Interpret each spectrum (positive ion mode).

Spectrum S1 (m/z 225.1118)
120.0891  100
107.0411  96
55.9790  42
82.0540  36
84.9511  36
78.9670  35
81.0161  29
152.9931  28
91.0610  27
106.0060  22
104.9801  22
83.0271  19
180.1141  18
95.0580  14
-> Ion formula C12H17O4+; adduct and structure open. A better scan would help confirm this. Much of the strong signal is not assigned to this ion. Eluted at 2642 s.

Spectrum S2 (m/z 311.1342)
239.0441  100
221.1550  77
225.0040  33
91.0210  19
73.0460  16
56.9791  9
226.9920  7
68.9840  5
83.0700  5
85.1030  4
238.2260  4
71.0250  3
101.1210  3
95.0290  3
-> Likely siloxane background ion. A better scan would help confirm this. Eluted at 2642 s.

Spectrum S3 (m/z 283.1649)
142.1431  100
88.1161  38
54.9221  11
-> Best ion formula, uncertain: C14H23N2O4+. A better scan would help confirm this. Much of the strong signal is not assigned to this ion. Eluted at 2642 s.

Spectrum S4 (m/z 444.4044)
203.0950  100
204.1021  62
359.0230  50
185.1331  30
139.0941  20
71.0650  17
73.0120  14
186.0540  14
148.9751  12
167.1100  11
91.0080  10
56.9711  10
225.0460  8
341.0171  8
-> Best ion formula, uncertain: C26H54NO4+. Eluted at 2642 s.

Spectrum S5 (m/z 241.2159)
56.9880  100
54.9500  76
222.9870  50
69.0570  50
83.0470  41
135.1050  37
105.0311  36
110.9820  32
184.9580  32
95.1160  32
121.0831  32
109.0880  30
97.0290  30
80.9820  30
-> Unassigned. Eluted at 2643 s.

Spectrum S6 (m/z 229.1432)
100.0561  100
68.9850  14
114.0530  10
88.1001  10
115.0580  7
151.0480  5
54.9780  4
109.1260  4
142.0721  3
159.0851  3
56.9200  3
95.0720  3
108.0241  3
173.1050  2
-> Best ion formula, uncertain: C12H21O4+. Another ion of the same compound would help confirm this. Much of the strong signal is not assigned to this ion. Eluted at 2642 s.

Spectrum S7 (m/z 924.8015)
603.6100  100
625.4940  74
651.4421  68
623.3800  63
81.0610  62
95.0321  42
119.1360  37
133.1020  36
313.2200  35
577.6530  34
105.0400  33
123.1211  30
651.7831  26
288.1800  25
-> Best ion formula, uncertain: C59H106NO6+. Much of the strong signal is not assigned to this ion. Eluted at 2642 s.

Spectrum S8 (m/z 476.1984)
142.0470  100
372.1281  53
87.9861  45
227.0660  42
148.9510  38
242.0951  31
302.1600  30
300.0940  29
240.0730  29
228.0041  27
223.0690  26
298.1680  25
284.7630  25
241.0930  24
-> No annotation. Eluted at 2643 s.

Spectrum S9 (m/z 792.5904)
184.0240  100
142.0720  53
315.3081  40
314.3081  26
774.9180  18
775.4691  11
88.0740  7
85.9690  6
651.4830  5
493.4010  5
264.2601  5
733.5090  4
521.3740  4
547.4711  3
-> Best ion formula, uncertain: C46H83NO7P+. Eluted at 2642 s.

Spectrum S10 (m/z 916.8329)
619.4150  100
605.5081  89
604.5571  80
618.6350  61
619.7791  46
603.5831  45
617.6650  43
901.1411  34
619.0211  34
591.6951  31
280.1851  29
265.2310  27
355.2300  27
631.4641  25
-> Best ion formula, uncertain: C58H110NO6+. Much of the strong signal is not assigned to this ion. Eluted at 2643 s.

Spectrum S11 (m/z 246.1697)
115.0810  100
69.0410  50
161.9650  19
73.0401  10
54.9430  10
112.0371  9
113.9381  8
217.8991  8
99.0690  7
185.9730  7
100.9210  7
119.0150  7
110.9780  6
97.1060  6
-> Best ion formula, uncertain: C12H24NO4+. A better scan would help confirm this. Much of the strong signal is not assigned to this ion. Eluted at 2643 s.

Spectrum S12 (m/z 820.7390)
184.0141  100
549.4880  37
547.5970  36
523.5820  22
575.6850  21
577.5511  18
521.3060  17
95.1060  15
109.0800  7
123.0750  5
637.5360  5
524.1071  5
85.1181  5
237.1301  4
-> Best ion formula, uncertain: C51H98NO6+. Eluted at 2642 s.

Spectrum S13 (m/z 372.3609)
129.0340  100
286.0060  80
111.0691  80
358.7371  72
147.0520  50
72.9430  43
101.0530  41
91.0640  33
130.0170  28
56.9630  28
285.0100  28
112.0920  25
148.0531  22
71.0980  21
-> Unassigned. Eluted at 2642 s.

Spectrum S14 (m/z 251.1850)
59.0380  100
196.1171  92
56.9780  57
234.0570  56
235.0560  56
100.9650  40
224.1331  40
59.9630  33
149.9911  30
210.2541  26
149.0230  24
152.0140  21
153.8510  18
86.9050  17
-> Unknown. Eluted at 2643 s.

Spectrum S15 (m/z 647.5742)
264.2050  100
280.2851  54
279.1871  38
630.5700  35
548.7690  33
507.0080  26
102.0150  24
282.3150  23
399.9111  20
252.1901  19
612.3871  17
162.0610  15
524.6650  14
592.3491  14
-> Best ion formula, uncertain: C43H76NaO2+. Another ion of the same compound would help confirm this. Much of the strong signal is not assigned to this ion. Eluted at 2642 s.

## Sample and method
Sample origin: Homo sapiens
Mass spectrometer: Orbitrap Eclipse
Study design: Lipidomics of NIST SRM 1950 reference plasma was used to test a capillary LC/nanoelectrospray method on an Orbitrap Tribrid instrument. MS/MS acquisition in the Orbitrap analyzer was compared with acquisition in the quadrupole linear ion trap (QLT), each in triplicate.
Method: MS/MS in quadrupole linear ion trap
Material: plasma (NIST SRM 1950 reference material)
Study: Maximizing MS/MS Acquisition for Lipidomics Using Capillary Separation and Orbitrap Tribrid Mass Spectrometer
